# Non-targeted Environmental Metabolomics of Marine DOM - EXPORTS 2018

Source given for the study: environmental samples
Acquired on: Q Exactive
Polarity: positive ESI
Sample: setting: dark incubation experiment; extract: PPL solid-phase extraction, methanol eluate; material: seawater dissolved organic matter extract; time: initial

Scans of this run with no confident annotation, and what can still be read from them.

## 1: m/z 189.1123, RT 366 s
mz = 83.0857 ab = 999 id = C6H11+;
mz = 93.0700 ab = 64 id = C7H9+ (loss of C2H8O4);
mz = 111.0805 ab = 672 id = C7H11O+ (loss of C2H6O3);
mz = 121.0648 ab = 47 id = C8H9O+ (loss of CH8O3);
mz = 129.0912 ab = 64 id = C7H13O2+ (loss of C2H4O2);
mz = 139.0754 ab = 271 id = C8H11O2+ (loss of CH6O2);
mz = 143.1067 ab = 106 id = C8H15O2+ (loss of CH2O2);
mz = 157.0860 ab = 288 id = C8H13O3+ (loss of CH4O);
mz = 161.0964 ab = 41;
mz = 189.1122 ab = 305 id = C9H17O4+ precursor
Result: [M+H]+ of C9H16O4; best candidate, uncertain: Suberic acid monomethyl ester, COC(=O)CCCCCCC(=O)O. (p = 0.58).
Structure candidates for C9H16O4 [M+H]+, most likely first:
Suberic acid monomethyl ester, COC(=O)CCCCCCC(=O)O 0.58
Azelaic acid, O=C(O)CCCCCCCC(=O)O 0.10
none of these 0.32

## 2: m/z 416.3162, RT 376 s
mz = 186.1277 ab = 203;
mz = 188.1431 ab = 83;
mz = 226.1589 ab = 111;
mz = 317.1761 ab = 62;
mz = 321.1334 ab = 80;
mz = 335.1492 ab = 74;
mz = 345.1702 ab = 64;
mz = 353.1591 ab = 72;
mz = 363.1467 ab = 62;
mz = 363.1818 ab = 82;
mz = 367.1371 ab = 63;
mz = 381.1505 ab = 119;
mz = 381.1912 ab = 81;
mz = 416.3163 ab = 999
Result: Composition C26H42NO3+; not identified further.

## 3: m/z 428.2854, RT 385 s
mz = 101.0598 ab = 145 id = C5H9O2+;
mz = 103.0754 ab = 999 id = C5H11O2+;
mz = 115.0754 ab = 111 id = C6H11O2+;
mz = 117.0547 ab = 86 id = C5H9O3+;
mz = 117.0910 ab = 629 id = C6H13O2+;
mz = 131.0703 ab = 82 id = C6H11O3+;
mz = 161.1173 ab = 449 id = C8H17O3+;
mz = 175.1330 ab = 186 id = C9H19O3+;
mz = 219.1593 ab = 186 id = C11H23O4+;
mz = 233.1750 ab = 43 id = C12H25O4+;
mz = 237.1698 ab = 52 id = C11H25O5+;
mz = 411.2957 ab = 168
Result: Tentative composition C19H42NO9+. (p = 0.59)

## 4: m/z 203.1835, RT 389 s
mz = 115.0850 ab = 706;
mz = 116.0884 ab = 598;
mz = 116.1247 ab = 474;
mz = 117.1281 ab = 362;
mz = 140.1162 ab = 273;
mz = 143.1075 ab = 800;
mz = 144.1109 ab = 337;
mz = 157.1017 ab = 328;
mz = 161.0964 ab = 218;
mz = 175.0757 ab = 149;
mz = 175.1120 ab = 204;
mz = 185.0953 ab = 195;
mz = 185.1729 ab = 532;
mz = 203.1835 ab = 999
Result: Precursor loses H2O to 185.1729.

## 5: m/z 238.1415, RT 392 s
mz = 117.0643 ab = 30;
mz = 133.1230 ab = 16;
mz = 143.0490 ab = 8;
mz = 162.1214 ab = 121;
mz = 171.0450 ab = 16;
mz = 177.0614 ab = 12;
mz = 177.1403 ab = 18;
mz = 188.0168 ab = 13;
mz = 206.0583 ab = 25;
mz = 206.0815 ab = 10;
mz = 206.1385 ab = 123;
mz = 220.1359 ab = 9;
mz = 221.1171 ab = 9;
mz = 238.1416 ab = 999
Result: Composition C11H21NNaO3+; not identified further. This ion alone may not settle the call.

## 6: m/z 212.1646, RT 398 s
mz = 81.0701 ab = 127 id = C6H9+;
mz = 83.0857 ab = 169 id = C6H11+;
mz = 93.0700 ab = 145 id = C7H9+;
mz = 95.0856 ab = 72 id = C7H11+;
mz = 97.0649 ab = 67 id = C6H9O+;
mz = 107.0856 ab = 123 id = C8H11+;
mz = 121.1012 ab = 80 id = C9H13+ (loss of C3H9NO2);
mz = 149.1327 ab = 336 id = C11H17+ (loss of CH5NO2);
mz = 151.0680 ab = 999;
mz = 152.0713 ab = 261;
mz = 166.1592 ab = 457 id = C11H20N+ (loss of CH2O2);
mz = 167.1432 ab = 112 id = C11H19O+ (loss of CH3NO);
mz = 184.1697 ab = 69 id = C11H22NO+ (loss of CO);
mz = 212.1646 ab = 543 id = C12H22NO2+ precursor
Result: Composition C12H22NO2+; not identified further. (p = 1.00).
Structure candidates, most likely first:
azacyclotridecane-2,13-dione, O=C1CCCCCCCCCCC(=O)N1 as [M+H]+ 0.16
12-amino-12-oxododecanoic acid, NC(=O)CCCCCCCCCCC(=O)O as [M+H-H2O]+ (in silico) 0.09
none of these 0.75

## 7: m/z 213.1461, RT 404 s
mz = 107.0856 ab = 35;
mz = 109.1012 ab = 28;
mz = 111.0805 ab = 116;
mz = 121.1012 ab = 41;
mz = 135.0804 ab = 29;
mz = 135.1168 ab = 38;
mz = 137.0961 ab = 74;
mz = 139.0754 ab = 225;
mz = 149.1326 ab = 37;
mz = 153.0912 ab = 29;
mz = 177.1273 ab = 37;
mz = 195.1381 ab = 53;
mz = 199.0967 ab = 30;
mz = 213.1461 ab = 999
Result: Tentative composition C10H22NaO3+. This ion alone may not settle the call.

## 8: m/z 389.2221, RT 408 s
mz = 195.1145 ab = 999 id = C8H20O3P+
Result: C16H39O6P2+; most likely C8H19O3P as [2M+H]+. No structure assigned. This ion alone may not settle the call. (p = 0.76)

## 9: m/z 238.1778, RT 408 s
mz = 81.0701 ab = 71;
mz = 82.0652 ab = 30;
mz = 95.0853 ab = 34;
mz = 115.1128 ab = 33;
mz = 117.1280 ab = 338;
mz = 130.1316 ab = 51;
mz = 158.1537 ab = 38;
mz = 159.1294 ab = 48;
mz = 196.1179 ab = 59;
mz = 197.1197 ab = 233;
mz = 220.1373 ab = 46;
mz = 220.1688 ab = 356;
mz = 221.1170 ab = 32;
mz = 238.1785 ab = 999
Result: Composition C12H25NNaO2+; not identified further. This ion alone may not settle the call.

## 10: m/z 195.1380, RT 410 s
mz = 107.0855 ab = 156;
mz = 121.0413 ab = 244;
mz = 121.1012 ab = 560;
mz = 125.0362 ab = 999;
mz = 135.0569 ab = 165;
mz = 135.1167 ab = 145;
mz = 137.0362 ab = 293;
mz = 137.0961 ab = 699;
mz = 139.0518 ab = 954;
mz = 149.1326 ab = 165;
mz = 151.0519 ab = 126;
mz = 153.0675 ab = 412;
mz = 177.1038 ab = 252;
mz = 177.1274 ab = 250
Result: C12H19O2+; most likely C12H18O2 as [M+H]+. No structure assigned.

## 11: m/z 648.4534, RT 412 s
mz = 75.0443 ab = 60 id = C3H7O2+;
mz = 87.0442 ab = 87 id = C4H7O2+;
mz = 89.0598 ab = 999 id = C4H9O2+;
mz = 101.0598 ab = 188 id = C5H9O2+;
mz = 103.0755 ab = 408 id = C5H11O2+;
mz = 115.0753 ab = 89 id = C6H11O2+;
mz = 117.0547 ab = 79 id = C5H9O3+;
mz = 117.0910 ab = 68 id = C6H13O2+;
mz = 133.0860 ab = 508 id = C6H13O3+;
mz = 147.1019 ab = 272 id = C7H15O3+;
mz = 161.1177 ab = 94 id = C8H17O3+;
mz = 173.1169 ab = 59 id = C9H17O3+;
mz = 191.1281 ab = 100 id = C9H19O4+;
mz = 205.1432 ab = 71 id = C10H21O4+
Result: C30H66NO13+; most likely C30H62O13 as [M+NH4]+. No structure assigned. (p = 0.86)

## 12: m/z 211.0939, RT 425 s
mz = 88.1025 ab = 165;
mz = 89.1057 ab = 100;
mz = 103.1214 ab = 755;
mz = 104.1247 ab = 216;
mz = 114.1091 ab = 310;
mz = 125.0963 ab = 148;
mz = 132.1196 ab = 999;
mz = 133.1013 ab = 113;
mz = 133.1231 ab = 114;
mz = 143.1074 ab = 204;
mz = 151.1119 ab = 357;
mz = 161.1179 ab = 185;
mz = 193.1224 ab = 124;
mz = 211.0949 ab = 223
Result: Composition C9H16NaO4+; not identified further. This ion alone may not settle the call. Much of the strong signal is not assigned to this ion.

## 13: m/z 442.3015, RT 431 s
mz = 97.0648 ab = 60 id = C6H9O+;
mz = 99.0806 ab = 67 id = C6H11O+;
mz = 101.0960 ab = 64 id = C6H13O+;
mz = 103.0755 ab = 215 id = C5H11O2+;
mz = 115.0755 ab = 182 id = C6H11O2+;
mz = 117.0547 ab = 868 id = C5H9O3+;
mz = 117.0911 ab = 985 id = C6H13O2+;
mz = 131.0704 ab = 999 id = C6H11O3+;
mz = 145.0860 ab = 182 id = C7H13O3+;
mz = 161.1181 ab = 61 id = C8H17O3+;
mz = 175.1331 ab = 408 id = C9H19O3+;
mz = 233.1751 ab = 173 id = C12H25O4+;
mz = 425.3129 ab = 139;
mz = 442.2982 ab = 68 id = C20H44NO9+ precursor
Result: C20H44NO9+; most likely C20H40O9 as [M+NH4]+. No structure assigned. This scan alone may not settle the call. (p = 0.85)

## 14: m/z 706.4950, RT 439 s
mz = 75.0444 ab = 121 id = C3H7O2+;
mz = 87.0441 ab = 149 id = C4H7O2+;
mz = 89.0598 ab = 999 id = C4H9O2+;
mz = 99.0804 ab = 138 id = C6H11O+;
mz = 101.0598 ab = 349 id = C5H9O2+;
mz = 103.0754 ab = 792 id = C5H11O2+;
mz = 115.0753 ab = 248 id = C6H11O2+;
mz = 117.0909 ab = 178 id = C6H13O2+;
mz = 133.0859 ab = 575 id = C6H13O3+;
mz = 147.1016 ab = 511 id = C7H15O3+;
mz = 161.1174 ab = 232 id = C8H17O3+;
mz = 173.1176 ab = 173 id = C9H17O3+;
mz = 191.1278 ab = 184 id = C9H19O4+;
mz = 205.1433 ab = 149 id = C10H21O4+
Result: Tentative composition C33H72NO14+. (p = 0.53)

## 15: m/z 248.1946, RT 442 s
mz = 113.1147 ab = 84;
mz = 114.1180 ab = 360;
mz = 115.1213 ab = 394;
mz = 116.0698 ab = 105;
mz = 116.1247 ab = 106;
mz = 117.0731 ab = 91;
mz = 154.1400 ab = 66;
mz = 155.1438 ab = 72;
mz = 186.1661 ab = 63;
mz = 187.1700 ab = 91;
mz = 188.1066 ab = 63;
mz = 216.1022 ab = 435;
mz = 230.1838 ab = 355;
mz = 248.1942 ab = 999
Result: Precursor loses H2O to 230.1838.

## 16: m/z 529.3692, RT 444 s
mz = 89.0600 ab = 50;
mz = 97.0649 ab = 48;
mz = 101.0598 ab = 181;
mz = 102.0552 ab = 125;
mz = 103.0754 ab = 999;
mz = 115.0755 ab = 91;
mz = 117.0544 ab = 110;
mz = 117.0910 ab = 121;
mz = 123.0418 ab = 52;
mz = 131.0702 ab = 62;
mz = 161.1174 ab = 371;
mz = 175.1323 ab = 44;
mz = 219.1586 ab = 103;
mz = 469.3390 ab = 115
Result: By mass alone: 161.1174 C8H17O3+, 131.0702 C6H11O3+, 117.0910 C6H13O2+, 117.0544 C5H9O3+, 115.0755 C6H11O2+, 103.0754 C5H11O2+, 102.0552 C4H8NO2+, 101.0598 C5H9O2+.

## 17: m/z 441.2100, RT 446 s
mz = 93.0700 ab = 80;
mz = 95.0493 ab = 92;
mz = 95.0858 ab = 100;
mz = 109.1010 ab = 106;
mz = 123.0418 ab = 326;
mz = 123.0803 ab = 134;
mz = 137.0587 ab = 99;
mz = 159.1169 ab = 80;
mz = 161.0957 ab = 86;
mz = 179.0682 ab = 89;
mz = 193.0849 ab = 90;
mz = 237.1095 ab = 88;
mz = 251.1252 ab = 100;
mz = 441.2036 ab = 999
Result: By mass alone: 161.0957 C11H13O+, 159.1169 C12H15+, 123.0803 C8H11O+, 109.1010 C8H13+, 95.0858 C7H11+, 95.0493 C6H7O+, 93.0700 C7H9+. Candidate ion formulas, none certain: C20H34NaO9+ 0.21.

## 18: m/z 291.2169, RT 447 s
mz = 81.0702 ab = 711 id = C6H9+;
mz = 99.0805 ab = 744 id = C6H11O+;
mz = 105.0700 ab = 567 id = C8H9+;
mz = 115.0754 ab = 658 id = C6H11O2+;
mz = 145.1012 ab = 614 id = C11H13+;
mz = 157.1223 ab = 999 id = C9H17O2+;
mz = 178.1309 ab = 979;
mz = 185.1329 ab = 461;
mz = 210.1568 ab = 665;
mz = 227.1439 ab = 473;
mz = 231.1377 ab = 514;
mz = 245.1533 ab = 560;
mz = 273.1485 ab = 847;
mz = 273.1848 ab = 994
Result: C15H31O5+; most likely C15H30O5 as [M+H]+. No structure assigned. This scan alone may not settle the call. (p = 0.84).
Structure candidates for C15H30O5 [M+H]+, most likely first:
C=CCOCC(C)OCC(C)OCC(C)OCC(C)O 0.29
C=CCOCC(CC)(CO)COCC(CC)(CO)CO 0.21
none of these 0.50

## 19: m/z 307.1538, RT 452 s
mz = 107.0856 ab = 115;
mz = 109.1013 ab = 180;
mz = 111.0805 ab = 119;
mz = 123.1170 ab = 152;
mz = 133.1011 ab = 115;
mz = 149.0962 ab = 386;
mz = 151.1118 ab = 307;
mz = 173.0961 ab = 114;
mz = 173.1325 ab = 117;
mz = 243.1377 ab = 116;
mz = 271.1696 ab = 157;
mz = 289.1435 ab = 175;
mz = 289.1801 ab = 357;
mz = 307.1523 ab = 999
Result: Precursor loses H2O to 289.1435, CH2O2 + H2O to 243.1377. By mass alone: 173.1325 C13H17+, 151.1118 C10H15O+, 149.0962 C10H13O+, 133.1011 C10H13+, 123.1170 C9H15+, 111.0805 C7H11O+, 109.1013 C8H13+, 107.0856 C8H11+.

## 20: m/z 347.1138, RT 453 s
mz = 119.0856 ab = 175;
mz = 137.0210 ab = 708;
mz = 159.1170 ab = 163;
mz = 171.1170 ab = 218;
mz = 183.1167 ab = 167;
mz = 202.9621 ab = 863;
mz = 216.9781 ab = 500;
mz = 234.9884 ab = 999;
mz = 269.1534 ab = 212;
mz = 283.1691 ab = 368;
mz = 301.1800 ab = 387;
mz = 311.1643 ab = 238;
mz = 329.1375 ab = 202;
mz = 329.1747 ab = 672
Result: By mass alone: 171.1170 C13H15+, 159.1170 C12H15+, 119.0856 C9H11+.

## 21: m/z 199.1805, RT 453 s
mz = 83.0857 ab = 126 id = C6H11+;
mz = 93.0701 ab = 91 id = C7H9+;
mz = 100.0757 ab = 759 id = C5H10NO+ (loss of C6H13N);
mz = 106.9921 ab = 153;
mz = 107.0855 ab = 216 id = C8H11+ (loss of C3H12N2O);
mz = 121.1012 ab = 292 id = C9H13+ (loss of C2H10N2O);
mz = 123.0805 ab = 92;
mz = 125.0026 ab = 347;
mz = 139.0756 ab = 72;
mz = 139.1119 ab = 126 id = C9H15O+ (loss of C2H8N2);
mz = 149.0962 ab = 82;
mz = 158.0031 ab = 170;
mz = 176.0136 ab = 107;
mz = 199.1805 ab = 999 id = C11H23N2O+ precursor
Result: C11H23N2O+; most likely C11H22N2O as [M+H]+. No structure assigned. This scan alone may not settle the call. (p = 0.92)

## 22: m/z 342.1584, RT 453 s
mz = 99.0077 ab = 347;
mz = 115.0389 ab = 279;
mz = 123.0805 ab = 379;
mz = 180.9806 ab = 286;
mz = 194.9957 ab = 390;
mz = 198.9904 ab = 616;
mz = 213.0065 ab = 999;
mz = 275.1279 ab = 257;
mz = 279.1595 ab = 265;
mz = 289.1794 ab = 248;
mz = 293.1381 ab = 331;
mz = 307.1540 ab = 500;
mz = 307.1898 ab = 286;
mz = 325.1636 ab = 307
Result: By mass alone: 123.0805 C8H11O+, 115.0389 C5H7O3+, 99.0077 C4H3O3+.

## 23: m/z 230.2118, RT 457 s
mz = 81.0702 ab = 524 id = C6H9+;
mz = 83.0857 ab = 438 id = C6H11+;
mz = 93.0700 ab = 302 id = C7H9+;
mz = 95.0856 ab = 999 id = C7H11+;
mz = 97.1013 ab = 424 id = C7H13+;
mz = 107.0856 ab = 451 id = C8H11+;
mz = 109.1013 ab = 357 id = C8H13+;
mz = 121.1013 ab = 742 id = C9H13+;
mz = 135.1166 ab = 497 id = C10H15+ (loss of C3H13NO2);
mz = 151.0995 ab = 391;
mz = 177.1639 ab = 729 id = C13H21+ (loss of 2 H2O + NH3);
mz = 195.1380 ab = 604;
mz = 195.1747 ab = 505 id = C13H23O+ (loss of H2O + NH3);
mz = 198.1491 ab = 277
Result: C13H28NO2+; most likely C13H27NO2 as [M+H]+. No structure assigned. (p = 0.76).
Structure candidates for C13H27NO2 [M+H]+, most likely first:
NC(=O)CCCCCCCCCCCCO (in silico) 0.07
13-amino-tridecanoic acid, NCCCCCCCCCCCCC(=O)O 0.05
12-aminotridecanoic acid, CC(N)CCCCCCCCCCC(=O)O 0.05
none of these 0.83

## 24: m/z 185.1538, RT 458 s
mz = 81.0701 ab = 279 id = C6H9+;
mz = 83.0858 ab = 167 id = C6H11+;
mz = 84.9599 ab = 541;
mz = 85.0649 ab = 249 id = C5H9O+;
mz = 93.0700 ab = 350 id = C7H9+ (loss of C4H12O2);
mz = 95.0856 ab = 152 id = C7H11+ (loss of C4H10O2);
mz = 107.0856 ab = 403 id = C8H11+ (loss of C3H10O2);
mz = 109.1013 ab = 999 id = C8H13+ (loss of C3H8O2);
mz = 121.1013 ab = 302 id = C9H13+ (loss of C2H8O2);
mz = 123.1170 ab = 430 id = C9H15+ (loss of C2H6O2);
mz = 138.1183 ab = 132;
mz = 149.1326 ab = 474 id = C11H17+ (loss of 2 H2O);
mz = 167.1169 ab = 259;
mz = 185.1535 ab = 571 id = C11H21O2+ precursor
Result: C11H21O2+; most likely C11H20O2 as [M+H]+. No structure assigned. (p = 0.89)

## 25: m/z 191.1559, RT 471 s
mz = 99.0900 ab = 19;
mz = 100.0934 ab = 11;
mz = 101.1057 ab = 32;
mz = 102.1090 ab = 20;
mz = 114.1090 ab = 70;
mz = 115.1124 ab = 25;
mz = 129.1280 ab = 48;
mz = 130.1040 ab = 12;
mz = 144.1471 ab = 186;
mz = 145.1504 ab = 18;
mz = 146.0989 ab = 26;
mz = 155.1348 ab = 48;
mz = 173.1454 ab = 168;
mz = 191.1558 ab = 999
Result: Precursor loses H2O to 173.1454, 2 H2O to 155.1348, C2H7N to 146.0989.

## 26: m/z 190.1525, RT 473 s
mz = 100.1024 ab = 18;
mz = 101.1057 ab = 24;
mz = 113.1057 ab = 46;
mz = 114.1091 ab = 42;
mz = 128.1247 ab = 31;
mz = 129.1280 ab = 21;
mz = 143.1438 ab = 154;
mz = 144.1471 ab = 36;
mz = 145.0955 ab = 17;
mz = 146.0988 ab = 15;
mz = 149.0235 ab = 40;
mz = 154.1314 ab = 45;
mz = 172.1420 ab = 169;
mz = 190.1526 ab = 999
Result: Tentative composition C10H21O3+. What was isolated is the M+1 isotope of that ion.

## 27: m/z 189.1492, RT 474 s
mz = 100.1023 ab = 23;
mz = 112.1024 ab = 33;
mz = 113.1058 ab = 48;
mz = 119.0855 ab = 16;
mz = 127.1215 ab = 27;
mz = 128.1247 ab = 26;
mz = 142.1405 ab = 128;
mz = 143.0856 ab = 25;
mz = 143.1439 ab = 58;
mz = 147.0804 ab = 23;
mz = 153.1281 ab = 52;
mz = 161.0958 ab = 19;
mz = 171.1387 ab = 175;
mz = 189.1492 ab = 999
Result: C10H21O3+; most likely C10H20O3 as [M+H]+. No structure assigned.

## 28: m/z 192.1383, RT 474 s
mz = 94.0652 ab = 137 id = C6H8N+ (loss of C6H10O);
mz = 100.0757 ab = 60 id = C5H10NO+ (*C(=O)N(CC)CC);
mz = 119.0492 ab = 999 id = C8H7O+ (*C(=O)c1cccc(C)c1);
mz = 145.1504 ab = 102;
mz = 174.1488 ab = 76;
mz = 192.1384 ab = 892 id = C12H18NO+ precursor
Result: [M+H]+ of C12H17NO, probably DEET, CCN(CC)C(=O)c1cccc(C)c1. (p = 0.90).
Structure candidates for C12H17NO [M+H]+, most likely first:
DEET, CCN(CC)C(=O)c1cccc(C)c1 0.90
none of these 0.10

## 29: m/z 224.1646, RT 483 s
mz = 113.9639 ab = 36;
mz = 127.1214 ab = 91;
mz = 128.1247 ab = 34;
mz = 145.1320 ab = 97;
mz = 146.1353 ab = 40;
mz = 149.0235 ab = 50;
mz = 150.0268 ab = 124;
mz = 152.1071 ab = 32 id = C9H14NO+ (loss of C4H8O);
mz = 156.1201 ab = 27;
mz = 163.0995 ab = 35;
mz = 164.1068 ab = 183 id = C10H14NO+ (loss of C3H8O);
mz = 178.1219 ab = 40 id = C11H16NO+ (loss of C2H6O);
mz = 206.1541 ab = 586 id = C13H20NO+ (loss of H2O);
mz = 224.1649 ab = 999 id = C13H22NO2+ precursor
Result: C13H22NO2+; most likely C13H21NO2 as [M+H]+. No structure assigned. This scan alone may not settle the call. (p = 0.81)
